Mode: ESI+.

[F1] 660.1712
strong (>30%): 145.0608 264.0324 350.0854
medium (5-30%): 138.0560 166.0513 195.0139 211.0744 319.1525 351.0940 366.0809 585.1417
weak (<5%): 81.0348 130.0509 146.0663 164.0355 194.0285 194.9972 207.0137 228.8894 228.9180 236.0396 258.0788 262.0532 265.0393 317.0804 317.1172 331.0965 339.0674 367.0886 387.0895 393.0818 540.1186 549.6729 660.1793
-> Ion C26H34N3O15S+, likely [M+H]+ of C26H33N3O15S; structure open. This scan alone may not settle the call. Estimated probability 0.84. Retention time: 100 s.
Peak formulas, by exact mass: 138.0560 C7H8NO2+; 145.0608 C5H9N2O3+; 195.0139 C5H7O8+; 236.0396 C7H10NO8+; 585.1417 C24H29N2O13S+

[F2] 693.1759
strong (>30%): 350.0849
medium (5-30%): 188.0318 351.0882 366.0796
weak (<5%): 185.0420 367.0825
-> Tentative formulas, best first: C33H34NaO15+, score 0.18. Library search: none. Retention time: 103 s.

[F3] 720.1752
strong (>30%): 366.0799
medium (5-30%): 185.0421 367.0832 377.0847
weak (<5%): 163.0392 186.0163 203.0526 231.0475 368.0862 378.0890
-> Tentative formulas, best first: C30H35NNaO18+, score 0.13. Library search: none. Retention time: 103 s.

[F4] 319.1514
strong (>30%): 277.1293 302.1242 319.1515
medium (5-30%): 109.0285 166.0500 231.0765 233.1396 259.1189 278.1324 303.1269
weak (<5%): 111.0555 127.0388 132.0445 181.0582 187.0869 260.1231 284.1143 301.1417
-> Tentative composition C14H19N6O3+. Estimated probability 0.77. Retention time: 104 s.
Peak formulas, by exact mass: 109.0285 C6H5O2+; 166.0500 C8H8NO3+; 231.0765 C12H11N2O3+; 233.1396 C12H17N4O+; 259.1189 C13H15N4O2+; 277.1293 C13H17N4O3+; 284.1143 C14H14N5O2+; 302.1242 C14H16N5O3+; 319.1515 C14H19N6O3+ precursor

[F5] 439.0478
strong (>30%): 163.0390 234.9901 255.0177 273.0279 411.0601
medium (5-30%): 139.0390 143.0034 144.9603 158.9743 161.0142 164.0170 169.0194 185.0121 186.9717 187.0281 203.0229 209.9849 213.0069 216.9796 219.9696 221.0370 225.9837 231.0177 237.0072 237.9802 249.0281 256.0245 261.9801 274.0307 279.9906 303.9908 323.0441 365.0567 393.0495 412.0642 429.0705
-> Tentative formulas, best first: C14H19N2O10S2+, score 0.15. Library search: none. Retention time: 104 s.

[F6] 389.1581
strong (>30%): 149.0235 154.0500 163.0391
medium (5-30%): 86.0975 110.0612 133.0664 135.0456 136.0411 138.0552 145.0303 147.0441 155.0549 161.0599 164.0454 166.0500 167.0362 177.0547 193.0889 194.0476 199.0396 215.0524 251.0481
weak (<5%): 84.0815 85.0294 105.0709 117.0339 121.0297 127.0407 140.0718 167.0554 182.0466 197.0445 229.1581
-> By mass alone: 110.0612 C6H8NO+, 86.0975 C5H12N+. No confident formula. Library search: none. Retention time: 105 s.

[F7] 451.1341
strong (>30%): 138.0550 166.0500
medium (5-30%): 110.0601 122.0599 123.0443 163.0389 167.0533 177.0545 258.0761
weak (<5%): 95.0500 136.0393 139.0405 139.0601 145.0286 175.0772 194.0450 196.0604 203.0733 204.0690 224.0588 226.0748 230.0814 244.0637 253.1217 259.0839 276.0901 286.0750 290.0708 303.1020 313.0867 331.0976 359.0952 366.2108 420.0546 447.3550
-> Tentative composition C20H23N2O10+. Another ion of the same compound would help confirm this. Estimated probability 0.75. Retention time: 107 s.
Peak formulas, by exact mass: 110.0601 C6H8NO+; 122.0599 C7H8NO+; 123.0443 C7H7O2+; 136.0393 C7H6NO2+; 138.0550 C7H8NO2+; 145.0286 C9H5O2+; 163.0389 C9H7O3+; 166.0500 C8H8NO3+; 177.0545 C10H9O3+; 196.0604 C9H10NO4+; 230.0814 C13H12NO3+; 258.0761 C14H12NO4+; 359.0952 C15H19O10+

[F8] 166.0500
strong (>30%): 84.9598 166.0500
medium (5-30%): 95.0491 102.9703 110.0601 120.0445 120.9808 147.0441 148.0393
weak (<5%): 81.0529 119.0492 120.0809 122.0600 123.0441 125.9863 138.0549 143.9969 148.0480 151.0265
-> The ion is C8H8NO3+. May be an in-source fragment. Retention time: 107 s.

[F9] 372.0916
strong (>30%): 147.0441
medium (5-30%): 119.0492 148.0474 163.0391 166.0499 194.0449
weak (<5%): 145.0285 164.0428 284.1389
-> Tentative composition C15H18NO10+. Estimated probability 0.52. Retention time: 107 s.
Chance of each structure for C15H14O10 [M+NH4]+: O=C(O)CC(O)(C(=O)O)C(OC(=O)C=Cc1ccc(O)cc1)C(=O)O (30%); not listed (70%)
Peak formulas, by exact mass: 119.0492 C8H7O+; 147.0441 C9H7O2+; 163.0391 C9H7O3+; 166.0499 C8H8NO3+; 194.0449 C9H8NO4+

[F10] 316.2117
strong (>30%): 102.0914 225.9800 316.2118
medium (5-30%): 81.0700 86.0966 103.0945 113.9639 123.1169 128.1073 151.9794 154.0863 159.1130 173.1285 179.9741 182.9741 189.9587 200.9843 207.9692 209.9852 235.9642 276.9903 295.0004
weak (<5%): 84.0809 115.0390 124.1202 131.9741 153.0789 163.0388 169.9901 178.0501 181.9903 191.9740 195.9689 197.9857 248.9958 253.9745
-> Tentative composition C16H30NO5+. This scan alone may not settle the call. Retention time: 107 s.

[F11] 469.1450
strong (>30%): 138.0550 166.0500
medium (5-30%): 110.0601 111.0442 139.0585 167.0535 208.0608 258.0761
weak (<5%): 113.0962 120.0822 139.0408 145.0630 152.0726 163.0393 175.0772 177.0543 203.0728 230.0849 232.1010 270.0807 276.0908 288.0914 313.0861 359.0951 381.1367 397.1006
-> Reads as metal adduct ion. Estimated probability 0.52. Retention time: 107 s.

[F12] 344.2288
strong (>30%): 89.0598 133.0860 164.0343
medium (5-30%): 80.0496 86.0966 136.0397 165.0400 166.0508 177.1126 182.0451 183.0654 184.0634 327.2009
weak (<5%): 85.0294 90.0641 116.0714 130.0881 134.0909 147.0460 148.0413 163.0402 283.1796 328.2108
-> The ion is C14H34NO8+. Class: Organooxygen compounds. Estimated probability 0.96. Retention time: 108 s.
Peak formulas, by exact mass: 89.0598 C4H9O2+; 133.0860 C6H13O3+; 177.1126 C8H17O4+; 183.0654 C9H11O4+; 327.2009 C14H31O8+

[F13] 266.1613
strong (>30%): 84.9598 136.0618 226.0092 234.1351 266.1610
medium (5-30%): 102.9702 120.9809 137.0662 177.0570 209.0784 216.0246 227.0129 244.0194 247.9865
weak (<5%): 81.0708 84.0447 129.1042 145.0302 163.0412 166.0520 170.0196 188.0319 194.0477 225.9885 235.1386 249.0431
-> Tentative composition C12H20N5O2+. Much of the strong signal is not assigned to this ion. Retention time: 108 s.

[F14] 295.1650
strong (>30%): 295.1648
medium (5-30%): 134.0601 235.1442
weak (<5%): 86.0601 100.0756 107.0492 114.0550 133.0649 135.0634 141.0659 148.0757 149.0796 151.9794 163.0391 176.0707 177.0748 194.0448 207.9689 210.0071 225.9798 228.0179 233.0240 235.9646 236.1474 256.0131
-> [M+H]+ of C15H22N2O4; a weak lead is H-Tyr-Leu-OH, CC(C)CC(NC(=O)C(N)Cc1ccc(O)cc1)C(=O)O or something close to it. This scan alone may not settle the call. Estimated probability 0.60. Retention time: 108 s.
Chance of each structure for C15H22N2O4 [M+H]+: H-Tyr-Leu-OH, CC(C)CC(NC(=O)C(N)Cc1ccc(O)cc1)C(=O)O (5%); H-Tyr-Ile-OH, CCC(C)C(NC(=O)C(N)Cc1ccc(O)cc1)C(=O)O (5%); CCCCC(NC(=O)C(N)Cc1ccc(O)cc1)C(=O)O (3%); not listed (87%)
Peak formulas, by exact mass: 107.0492 C7H7O+; 134.0601 C8H8NO+; 148.0757 C9H10NO+; 163.0391 C9H7O3+; 176.0707 C10H10NO2+; 235.1442 C13H19N2O2+; 295.1648 C15H23N2O4+ precursor

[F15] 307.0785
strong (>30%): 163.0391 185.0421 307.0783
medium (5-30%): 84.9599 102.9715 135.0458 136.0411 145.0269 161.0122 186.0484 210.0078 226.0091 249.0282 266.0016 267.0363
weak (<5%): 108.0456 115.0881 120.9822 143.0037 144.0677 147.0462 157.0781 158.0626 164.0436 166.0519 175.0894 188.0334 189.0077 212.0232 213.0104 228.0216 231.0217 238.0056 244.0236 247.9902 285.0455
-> Likely calcium adduct ion: CaC13H19N2O2S+. Estimated probability 0.51. Retention time: 109 s.

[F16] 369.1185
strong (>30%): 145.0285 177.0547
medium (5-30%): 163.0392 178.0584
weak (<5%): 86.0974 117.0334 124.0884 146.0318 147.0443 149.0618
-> Tentatively 3-O-Feruloylquinic acid, COc1cc(C=CC(=O)OC2CC(O)(C(=O)O)CC(O)C2O)ccc1O (C17H20O9, [M+H]+). Class: Organooxygen compounds. Estimated probability 0.69. Retention time: 109 s.
Chance of each structure for C17H20O9 [M+H]+: 3-O-Feruloylquinic acid, COc1cc(C=CC(=O)OC2CC(O)(C(=O)O)CC(O)C2O)ccc1O (69%); COc1ccc(C=CC(=O)OC2CC(O)(C(=O)O)CC(O)C2O)cc1O (8%); 4-Feruloylquinic acid, COc1cc(C=CC(=O)OC2C(O)CC(O)(C(=O)O)CC2O)ccc1O (4%); not listed (19%)
Peak formulas, by exact mass: 117.0334 C8H5O+; 145.0285 C9H5O2+; 147.0443 C9H7O2+; 163.0392 C9H7O3+; 177.0547 C10H9O3+

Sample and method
Species: Zea mays
Instrument: Q-Exactive
Preparation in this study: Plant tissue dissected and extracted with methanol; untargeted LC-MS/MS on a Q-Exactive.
Treatment: untreated control
Extract: methanol
Material: corn plant tissue
Study: Corn-Bacillus Interaction V
Repository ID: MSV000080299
